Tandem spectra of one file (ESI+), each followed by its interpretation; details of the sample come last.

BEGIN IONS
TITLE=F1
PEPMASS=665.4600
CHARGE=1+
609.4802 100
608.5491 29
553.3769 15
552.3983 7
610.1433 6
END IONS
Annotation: Tentative composition C42H64O4P+. What was isolated is the M+2 isotope of that ion. Retention 59.5 min.

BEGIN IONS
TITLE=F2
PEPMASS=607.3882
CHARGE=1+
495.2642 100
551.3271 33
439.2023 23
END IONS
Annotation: C38H56O4P+; most likely C38H55O4P as [M+H]+. No structure assigned. Class: Organic phosphoric acids and derivatives. Retention 59.5 min.
Structure candidates for C38H55O4P [M+H]+, most likely first: CC(C)(C)c1ccc(OP(=O)(Oc2ccc(C(C)(C)C)cc2C(C)(C)C)Oc2ccc(C(C)(C)C)cc2C(C)(C)C)cc1 (in silico): 0.16; (2-tert-butylphenyl) bis(2,4-ditert-butylphenyl) phosphate, CC(C)(C)c1ccc(OP(=O)(Oc2ccccc2C(C)(C)C)Oc2ccc(C(C)(C)C)cc2C(C)(C)C)c(C(C)(C)C)c1: 0.04; other: 0.80
Peak assignments: 439.2023 C26H32O4P+ (loss of C12H24); 495.2642 C30H40O4P+ (loss of C8H16); 551.3271 C34H48O4P+ (loss of C4H8)

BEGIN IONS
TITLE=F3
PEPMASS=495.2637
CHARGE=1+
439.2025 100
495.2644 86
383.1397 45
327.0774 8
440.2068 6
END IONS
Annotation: [M+H]+ of C30H39O4P; best candidate, uncertain: tris(4-tert-butylphenyl) phosphate, CC(C)(C)c1ccc(OP(=O)(Oc2ccc(C(C)(C)C)cc2)Oc2ccc(C(C)(C)C)cc2)cc1. Class: Organic phosphoric acids and derivatives. Retention 59.6 min.
Structure candidates for C30H39O4P [M+H]+, most likely first: tris(4-tert-butylphenyl) phosphate, CC(C)(C)c1ccc(OP(=O)(Oc2ccc(C(C)(C)C)cc2)Oc2ccc(C(C)(C)C)cc2)cc1: 0.54; Tris(tert-butylphenyl) phosphate, CC(C)(C)c1ccccc1OP(=O)(Oc1ccccc1C(C)(C)C)Oc1ccccc1C(C)(C)C: 0.09; tris[4-(2-methylpropyl)phenyl] phosphate, CC(C)Cc1ccc(OP(=O)(Oc2ccc(CC(C)C)cc2)Oc2ccc(CC(C)C)cc2)cc1: 0.06; other: 0.31
Peak assignments: 327.0774 C18H16O4P+ (loss of C12H24); 383.1397 C22H24O4P+ (loss of C8H16); 439.2025 C26H32O4P+ (loss of C4H8); 495.2644 C30H40O4P+ (precursor)

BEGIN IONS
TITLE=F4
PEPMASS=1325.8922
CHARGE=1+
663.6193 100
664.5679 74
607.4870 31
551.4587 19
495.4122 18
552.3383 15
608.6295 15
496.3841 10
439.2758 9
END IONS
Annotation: Tentative composition C84H127O8P2+. This ion alone may not settle the call. Much of the strong signal is not assigned to this ion. Retention 59.6 min.

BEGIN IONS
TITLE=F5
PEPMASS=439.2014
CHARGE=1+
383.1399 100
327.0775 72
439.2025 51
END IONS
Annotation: C26H32O4P+; most likely C26H31O4P as [M+H]+. No structure assigned. Retention 59.6 min.
Structure candidates for C26H31O4P [M+H]+, most likely first: bis(4-tert-butylphenyl) phenyl phosphate, CC(C)(C)c1ccc(OP(=O)(Oc2ccccc2)Oc2ccc(C(C)(C)C)cc2)cc1: 0.30; bis(2-tert-butylphenyl) phenyl phosphate, CC(C)(C)c1ccccc1OP(=O)(Oc1ccccc1)Oc1ccccc1C(C)(C)C: 0.12; (2,4-ditert-butylphenyl) diphenyl phosphate, CC(C)(C)c1ccc(OP(=O)(Oc2ccccc2)Oc2ccccc2)c(C(C)(C)C)c1: 0.03; other: 0.55
Peak assignments: 327.0775 C18H16O4P+ (loss of C8H16); 383.1399 C22H24O4P+ (loss of C4H8); 439.2025 C26H32O4P+ (precursor)

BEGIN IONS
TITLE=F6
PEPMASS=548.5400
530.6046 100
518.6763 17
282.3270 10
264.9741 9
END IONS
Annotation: Composition C36H70NO2+; not identified further. This scan alone may not settle the call. Much of the strong signal is not assigned to this ion. Retention 59.8 min.

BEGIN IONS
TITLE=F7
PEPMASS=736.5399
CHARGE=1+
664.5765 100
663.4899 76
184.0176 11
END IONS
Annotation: Tentative composition C51H71NNaO+. This scan alone may not settle the call. Retention 59.8 min.

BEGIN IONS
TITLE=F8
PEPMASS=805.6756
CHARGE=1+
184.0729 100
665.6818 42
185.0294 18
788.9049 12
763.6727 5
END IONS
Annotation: Tentative composition C45H94N2O7P+. Retention 60.2 min.
Peak assignments: 184.0729 C5H15NO4P+

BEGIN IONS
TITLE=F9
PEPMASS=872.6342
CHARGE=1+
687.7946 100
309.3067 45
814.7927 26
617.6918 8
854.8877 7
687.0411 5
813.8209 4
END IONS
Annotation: Tentative composition C48H91NO10P+. This scan alone may not settle the call. Much of the strong signal is not assigned to this ion. Retention 60.2 min.

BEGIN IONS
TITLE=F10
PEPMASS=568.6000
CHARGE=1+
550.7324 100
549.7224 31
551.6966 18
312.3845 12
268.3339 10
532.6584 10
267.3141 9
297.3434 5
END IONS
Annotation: Composition C37H78NO2+; not identified further. This scan alone may not settle the call. Retention 60.2 min.

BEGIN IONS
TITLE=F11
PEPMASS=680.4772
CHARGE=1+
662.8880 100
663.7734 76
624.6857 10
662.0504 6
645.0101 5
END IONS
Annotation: Tentative composition C42H67NO4P+. This ion alone may not settle the call. Much of the strong signal is not assigned to this ion. Retention 60.2 min.

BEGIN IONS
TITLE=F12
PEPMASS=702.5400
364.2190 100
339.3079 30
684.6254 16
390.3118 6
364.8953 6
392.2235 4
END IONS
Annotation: A weak lead: PE 34:0, C39H78NO8P, [M+H-H2O]+. This scan alone may not settle the call. Retention 60.3 min.
Peak assignments: 390.3118 C21H45NO3P+

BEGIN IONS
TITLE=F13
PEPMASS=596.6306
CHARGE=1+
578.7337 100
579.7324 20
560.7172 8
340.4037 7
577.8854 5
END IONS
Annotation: Reads as inorganic or metal-containing ion. This scan alone may not settle the call. Retention 60.3 min.

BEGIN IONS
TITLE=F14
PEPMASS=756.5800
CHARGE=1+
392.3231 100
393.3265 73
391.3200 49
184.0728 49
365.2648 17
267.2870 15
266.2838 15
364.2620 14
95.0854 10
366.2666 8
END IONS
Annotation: Fragments with one fitting formula: 95.0854 C7H11+. Retention 60.4 min.

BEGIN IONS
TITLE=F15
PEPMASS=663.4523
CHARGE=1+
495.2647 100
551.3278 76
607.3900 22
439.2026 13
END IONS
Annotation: [M+H]+ of C42H63O4P, probably Tris(2,4-di-tert-butylphenyl)phosphate, CC(C)(C)c1ccc(OP(=O)(Oc2ccc(C(C)(C)C)cc2C(C)(C)C)Oc2ccc(C(C)(C)C)cc2C(C)(C)C)c(C(C)(C)C)c1. Retention 60.5 min.
Structure candidates for C42H63O4P [M+H]+, most likely first: Tris(2,4-di-tert-butylphenyl)phosphate, CC(C)(C)c1ccc(OP(=O)(Oc2ccc(C(C)(C)C)cc2C(C)(C)C)Oc2ccc(C(C)(C)C)cc2C(C)(C)C)c(C(C)(C)C)c1: 0.80; tris(3,5-ditert-butylphenyl) phosphate, CC(C)(C)c1cc(OP(=O)(Oc2cc(C(C)(C)C)cc(C(C)(C)C)c2)Oc2cc(C(C)(C)C)cc(C(C)(C)C)c2)cc(C(C)(C)C)c1: 0.04; other: 0.16
Peak assignments: 439.2026 C26H32O4P+; 495.2647 C30H40O4P+ (loss of C12H24); 551.3278 C34H48O4P+ (loss of C8H16); 607.3900 C38H56O4P+ (loss of C4H8)

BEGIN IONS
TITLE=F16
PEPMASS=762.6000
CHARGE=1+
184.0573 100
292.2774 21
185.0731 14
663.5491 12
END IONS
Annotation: Tentative composition C42H85NO8P+. This scan alone may not settle the call. Retention 60.6 min.

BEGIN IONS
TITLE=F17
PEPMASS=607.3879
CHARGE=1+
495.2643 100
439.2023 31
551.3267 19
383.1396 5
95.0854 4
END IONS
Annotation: C38H56O4P+; most likely C38H55O4P as [M+H]+. No structure assigned. Retention 60.6 min.
Structure candidates for C38H55O4P [M+H]+, most likely first: CC(C)(C)c1ccc(OP(=O)(Oc2ccc(C(C)(C)C)cc2C(C)(C)C)Oc2ccc(C(C)(C)C)cc2C(C)(C)C)cc1 (in silico): 0.16; (2-tert-butylphenyl) bis(2,4-ditert-butylphenyl) phosphate, CC(C)(C)c1ccc(OP(=O)(Oc2ccccc2C(C)(C)C)Oc2ccc(C(C)(C)C)cc2C(C)(C)C)c(C(C)(C)C)c1: 0.04; other: 0.80
Peak assignments: 95.0854 C7H11+; 383.1396 C22H24O4P+; 439.2023 C26H32O4P+ (loss of C12H24); 495.2643 C30H40O4P+ (loss of C8H16); 551.3267 C34H48O4P+ (loss of C4H8)

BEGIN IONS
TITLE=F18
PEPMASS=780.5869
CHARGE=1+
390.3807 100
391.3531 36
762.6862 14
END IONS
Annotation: Tentative composition C45H83NO7P+. This scan alone may not settle the call. Much of the strong signal is not assigned to this ion. Retention 60.7 min.

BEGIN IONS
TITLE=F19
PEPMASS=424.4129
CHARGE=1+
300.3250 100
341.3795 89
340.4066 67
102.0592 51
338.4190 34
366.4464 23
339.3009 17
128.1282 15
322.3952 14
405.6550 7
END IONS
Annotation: Tentative composition C27H54NO2+. Retention 60.7 min.

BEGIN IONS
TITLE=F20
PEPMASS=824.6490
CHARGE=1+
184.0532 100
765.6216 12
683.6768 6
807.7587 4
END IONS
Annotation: Tentative composition C48H91NO7P+. This scan alone may not settle the call. Retention 60.7 min.

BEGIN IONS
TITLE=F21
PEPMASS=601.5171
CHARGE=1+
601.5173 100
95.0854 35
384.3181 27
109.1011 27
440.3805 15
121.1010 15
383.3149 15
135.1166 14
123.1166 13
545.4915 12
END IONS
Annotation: C39H69O4+; most likely C39H70O5 as [M+H-H2O]+. No structure assigned. Retention 60.7 min.
Peak assignments: 95.0854 C7H11+; 109.1011 C8H13+; 121.1010 C9H13+; 123.1166 C9H15+; 135.1166 C10H15+; 383.3149 C23H43O4+; 545.4915 C36H65O3+ (loss of C3H4O); 601.5173 C39H69O4+ (precursor)

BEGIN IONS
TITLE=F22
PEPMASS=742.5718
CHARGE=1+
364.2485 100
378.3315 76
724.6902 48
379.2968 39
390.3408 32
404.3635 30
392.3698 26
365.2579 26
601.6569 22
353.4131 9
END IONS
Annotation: Likely the lipid PC 34:1 (C42H82NO8P, [M+H-H2O]+). Retention 60.7 min.
Peak assignments: 353.4131 C25H53+; 364.2485 C21H34NO4+

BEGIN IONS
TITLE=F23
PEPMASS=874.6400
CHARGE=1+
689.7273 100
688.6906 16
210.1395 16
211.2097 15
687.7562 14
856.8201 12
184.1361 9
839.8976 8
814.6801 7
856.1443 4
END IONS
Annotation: Tentative composition C48H91NO10P+. What was isolated is the M+2 isotope of that ion. Retention 60.9 min.

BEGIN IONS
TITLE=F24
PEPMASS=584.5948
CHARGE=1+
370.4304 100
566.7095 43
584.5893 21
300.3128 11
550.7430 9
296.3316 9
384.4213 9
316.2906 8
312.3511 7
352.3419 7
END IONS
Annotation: Tentative composition C37H78NO3+. This scan alone may not settle the call. Much of the strong signal is not assigned to this ion. Retention 61.0 min.

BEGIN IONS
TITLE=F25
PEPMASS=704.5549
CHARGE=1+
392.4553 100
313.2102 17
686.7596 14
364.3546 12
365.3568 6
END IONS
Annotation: Tentative composition C39H79NO7P+. This scan alone may not settle the call. Retention 61.0 min.

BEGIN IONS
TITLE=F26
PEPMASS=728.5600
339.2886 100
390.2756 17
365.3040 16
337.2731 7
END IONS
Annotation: Tentative composition C41H79NO7P+. Class: Glycerophospholipids. Retention 61.1 min.
Peak assignments: 337.2731 C21H37O3+; 339.2886 C21H39O3+; 365.3040 C23H41O3+

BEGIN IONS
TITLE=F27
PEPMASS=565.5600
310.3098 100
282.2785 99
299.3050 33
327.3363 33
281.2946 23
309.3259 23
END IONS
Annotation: [M+H]+ of C36H72N2O2; probably N-[2-(hexadecanoylamino)ethyl]octadecanamide, CCCCCCCCCCCCCCCCCC(=O)NCCNC(=O)CCCCCCCCCCCCCCC or a near isomer. Retention 61.1 min.
Structure candidates for C36H72N2O2 [M+H]+, most likely first: N-[2-(hexadecanoylamino)ethyl]octadecanamide, CCCCCCCCCCCCCCCCCC(=O)NCCNC(=O)CCCCCCCCCCCCCCC: 0.73; other: 0.27
Peak assignments: 281.2946 C18H37N2+; 282.2785 C18H36NO+; 299.3050 C18H39N2O+; 309.3259 C20H41N2+; 310.3098 C20H40NO+; 327.3363 C20H43N2O+

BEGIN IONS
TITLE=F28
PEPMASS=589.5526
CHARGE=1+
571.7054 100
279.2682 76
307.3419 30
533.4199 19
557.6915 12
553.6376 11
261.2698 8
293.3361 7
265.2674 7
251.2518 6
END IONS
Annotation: Composition C39H73O3+; not identified further. This scan alone may not settle the call. Retention 61.2 min.

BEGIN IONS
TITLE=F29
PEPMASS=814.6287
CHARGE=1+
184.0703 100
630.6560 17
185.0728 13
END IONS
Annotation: Composition C46H89NO8P+; not identified further. Retention 61.3 min.

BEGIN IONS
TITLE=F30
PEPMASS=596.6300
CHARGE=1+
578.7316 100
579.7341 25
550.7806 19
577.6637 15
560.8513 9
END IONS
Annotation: Tentative composition C39H82NO2+. This scan alone may not settle the call. Retention 61.3 min.

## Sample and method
Sample origin: Homo sapiens
MS platform: LTQ Orbitrap Velos
Treatment: mock infection
Time: 48 h
Material: primary human airway epithelial cells
Method: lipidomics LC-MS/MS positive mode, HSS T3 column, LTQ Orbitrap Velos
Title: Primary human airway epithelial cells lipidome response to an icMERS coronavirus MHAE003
